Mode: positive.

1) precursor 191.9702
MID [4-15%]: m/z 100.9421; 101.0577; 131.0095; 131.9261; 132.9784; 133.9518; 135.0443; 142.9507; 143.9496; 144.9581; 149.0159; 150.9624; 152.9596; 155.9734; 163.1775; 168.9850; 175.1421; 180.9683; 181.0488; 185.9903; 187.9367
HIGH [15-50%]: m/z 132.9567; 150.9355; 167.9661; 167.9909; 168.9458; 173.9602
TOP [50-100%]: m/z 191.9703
Reads as inorganic or metal-containing ion. Confidence 0.65. Eluted at 14.2 min.

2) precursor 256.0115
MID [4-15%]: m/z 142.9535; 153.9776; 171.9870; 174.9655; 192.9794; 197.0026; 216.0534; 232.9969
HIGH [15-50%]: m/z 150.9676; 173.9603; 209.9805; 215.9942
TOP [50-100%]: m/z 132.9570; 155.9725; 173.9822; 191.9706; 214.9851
Reads as inorganic or metal-containing ion. Confidence 0.80. Eluted at 14.2 min.

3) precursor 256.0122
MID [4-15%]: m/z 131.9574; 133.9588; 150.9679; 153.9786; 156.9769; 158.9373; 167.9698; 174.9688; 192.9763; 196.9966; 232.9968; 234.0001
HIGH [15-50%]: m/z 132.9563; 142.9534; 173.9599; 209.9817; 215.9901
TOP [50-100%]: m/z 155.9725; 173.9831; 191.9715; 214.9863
Reads as inorganic or metal-containing ion. Confidence 0.80. Eluted at 14.3 min.

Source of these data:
Organism: Mus musculus
Instrument: Bruker impact HD (Q-TOF)
Preparation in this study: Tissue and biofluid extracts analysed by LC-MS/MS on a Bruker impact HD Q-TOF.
Sample metadata: time: embryonic day 17.5
Title: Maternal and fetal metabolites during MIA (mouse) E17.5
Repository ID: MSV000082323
